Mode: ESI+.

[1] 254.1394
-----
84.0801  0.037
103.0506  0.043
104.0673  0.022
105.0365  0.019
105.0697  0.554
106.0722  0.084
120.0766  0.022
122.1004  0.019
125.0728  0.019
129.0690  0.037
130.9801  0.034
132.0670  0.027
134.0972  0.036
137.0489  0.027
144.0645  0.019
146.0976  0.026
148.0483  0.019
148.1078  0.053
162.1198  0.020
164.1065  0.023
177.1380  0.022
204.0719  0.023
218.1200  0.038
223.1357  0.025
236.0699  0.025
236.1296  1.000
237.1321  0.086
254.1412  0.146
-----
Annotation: Ion formula C13H20NO4+; adduct and structure open. This scan alone may not settle the call. tR 2.5 min.

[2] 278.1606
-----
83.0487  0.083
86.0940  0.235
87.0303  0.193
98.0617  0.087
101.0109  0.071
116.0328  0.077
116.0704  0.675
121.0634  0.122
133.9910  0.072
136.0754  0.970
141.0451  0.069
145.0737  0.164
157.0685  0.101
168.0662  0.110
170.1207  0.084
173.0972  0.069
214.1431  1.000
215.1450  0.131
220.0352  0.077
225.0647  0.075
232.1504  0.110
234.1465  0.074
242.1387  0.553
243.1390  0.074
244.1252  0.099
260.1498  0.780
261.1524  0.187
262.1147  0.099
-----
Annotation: Ion C12H24NO6+, likely [M+H]+ of C12H23NO6; structure open. tR 2.5 min.
Assigned peaks: 260.1498 C12H22NO5+ (H2O lost); 242.1387 C12H20NO4+ (2 H2O lost); 214.1431 C11H20NO3+ (CH2O2 + H2O lost); 136.0754 C8H10NO+; 116.0704 C5H10NO2+; 83.0487 C5H7O+

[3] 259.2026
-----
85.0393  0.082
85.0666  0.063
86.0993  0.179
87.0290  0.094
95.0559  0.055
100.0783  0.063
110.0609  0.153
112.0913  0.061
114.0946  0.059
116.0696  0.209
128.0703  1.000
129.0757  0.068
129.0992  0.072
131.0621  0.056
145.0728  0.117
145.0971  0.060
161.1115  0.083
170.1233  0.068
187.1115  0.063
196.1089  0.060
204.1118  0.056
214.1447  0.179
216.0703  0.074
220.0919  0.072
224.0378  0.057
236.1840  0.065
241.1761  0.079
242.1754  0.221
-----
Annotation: Ion C13H27N2O3+, likely [M+H]+ of C13H26N2O3; structure open. tR 2.5 min.
Assigned peaks: 242.1754 C13H24NO3+ (NH3 lost); 214.1447 C11H20NO3+ (C2H7N lost); 145.0971 C6H13N2O2+; 128.0703 C6H10NO2+; 110.0609 C6H8NO+; 85.0393 C3H5N2O+

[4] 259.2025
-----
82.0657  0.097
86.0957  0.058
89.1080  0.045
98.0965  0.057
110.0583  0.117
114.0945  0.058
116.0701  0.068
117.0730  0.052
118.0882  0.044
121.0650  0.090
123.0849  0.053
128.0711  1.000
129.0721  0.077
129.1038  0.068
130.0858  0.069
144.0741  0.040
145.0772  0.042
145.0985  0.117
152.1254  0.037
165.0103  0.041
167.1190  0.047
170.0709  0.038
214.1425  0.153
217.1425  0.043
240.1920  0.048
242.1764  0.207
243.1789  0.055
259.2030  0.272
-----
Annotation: Ion C13H27N2O3+, likely [M+H]+ of C13H26N2O3; structure open. tR 2.5 min.
Assigned peaks: 259.2030 precursor; 242.1764 C13H24NO3+ (NH3 lost); 130.0858 C6H12NO2+; 128.0711 C6H10NO2+; 121.0650 C8H9O+; 116.0701 C5H10NO2+; 98.0965 C6H12N+; 89.1080 C4H13N2+; 86.0957 C5H12N+; 82.0657 C5H8N+

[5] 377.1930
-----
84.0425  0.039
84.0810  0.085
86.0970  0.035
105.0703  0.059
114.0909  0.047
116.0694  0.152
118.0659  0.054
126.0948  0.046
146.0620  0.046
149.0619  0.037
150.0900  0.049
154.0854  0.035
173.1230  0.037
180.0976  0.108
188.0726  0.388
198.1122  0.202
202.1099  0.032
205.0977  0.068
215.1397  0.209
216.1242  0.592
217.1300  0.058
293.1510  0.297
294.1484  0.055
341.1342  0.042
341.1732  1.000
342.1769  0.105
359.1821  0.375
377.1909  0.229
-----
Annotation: Ion C16H29N2O8+, likely [M+H]+ of C16H28N2O8; structure open. tR 2.5 min.

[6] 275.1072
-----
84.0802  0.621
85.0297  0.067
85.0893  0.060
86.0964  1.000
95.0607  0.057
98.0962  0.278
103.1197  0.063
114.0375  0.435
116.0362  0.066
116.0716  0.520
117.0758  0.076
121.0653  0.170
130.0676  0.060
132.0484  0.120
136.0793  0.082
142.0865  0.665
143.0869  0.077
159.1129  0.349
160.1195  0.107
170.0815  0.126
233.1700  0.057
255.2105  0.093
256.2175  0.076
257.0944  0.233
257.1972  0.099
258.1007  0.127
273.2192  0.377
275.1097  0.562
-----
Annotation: Small ions: 170.0815 C8H12NO3+, 159.1129 C7H15N2O2+, 142.0865 C7H12NO2+, 121.0653 C8H9O+, 98.0962 C6H12N+, 95.0607 C5H7N2+, 86.0964 C5H12N+. Often a marker: 86.0964 (leucine or isoleucine immonium); isomers are possible. tR 2.6 min.

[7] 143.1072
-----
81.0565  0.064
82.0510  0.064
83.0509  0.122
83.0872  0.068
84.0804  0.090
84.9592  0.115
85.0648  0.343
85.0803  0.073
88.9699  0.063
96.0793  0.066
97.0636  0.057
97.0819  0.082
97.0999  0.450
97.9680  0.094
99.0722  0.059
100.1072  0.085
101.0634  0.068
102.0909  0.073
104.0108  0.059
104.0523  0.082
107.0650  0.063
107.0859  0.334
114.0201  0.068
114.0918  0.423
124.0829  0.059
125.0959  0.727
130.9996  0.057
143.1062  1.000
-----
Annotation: Precursor loses H2O to 125.0959, 2 H2O to 107.0859. Small ions: 114.0918 C6H12NO+, 85.0648 C5H9O+. tR 2.6 min.

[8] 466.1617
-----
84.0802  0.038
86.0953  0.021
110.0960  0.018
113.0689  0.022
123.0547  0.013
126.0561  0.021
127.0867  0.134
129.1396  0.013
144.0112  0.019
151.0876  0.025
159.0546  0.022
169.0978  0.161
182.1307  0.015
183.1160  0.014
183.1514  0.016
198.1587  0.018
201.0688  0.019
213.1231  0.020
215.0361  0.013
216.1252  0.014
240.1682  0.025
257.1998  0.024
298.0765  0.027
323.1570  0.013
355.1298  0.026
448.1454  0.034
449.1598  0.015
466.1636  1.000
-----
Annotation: Small ions: 169.0978 C8H13N2O2+, 127.0867 C6H11N2O+, 110.0960 C7H12N+. tR 2.6 min.

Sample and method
Sample origin: Homo sapiens
Instrument: maXis
Clinical group: rotavirus vaccine responder
Recent antibiotic use: <6 months
Extract: ethanol extraction
Material: stool
Study: CMI - UVA Fecal Metabolomics 10.11.2018
Tags: CMI, GNPS, Fecal, Metabolomics
